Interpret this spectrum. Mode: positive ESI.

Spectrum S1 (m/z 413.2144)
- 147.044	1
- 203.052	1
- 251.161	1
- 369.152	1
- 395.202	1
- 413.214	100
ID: C19H34NaO8+; most likely C19H34O8 as [M+Na]+. No structure assigned. Estimated probability 0.79. Collision energy 27.5.
Ranked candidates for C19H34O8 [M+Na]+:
  CC1CCC2(O1)C(C)(C)CC(OC1OC(CO)C(O)C(O)C1O)CC2(C)O (0.37)
  7-Megastigmene-3,6,9-triol 9-glucoside, CC(C=CC1(O)C(C)CC(O)CC1(C)C)OC1OC(CO)C(O)C(O)C1O (0.10)
  something else (0.53)
Assigned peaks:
  413.214 precursor
  369.152 C16H26NaO8+ loss of C3H8
  251.161 C13H24NaO3+
  203.052 C6H12NaO6+
  147.044 C9H7O2+
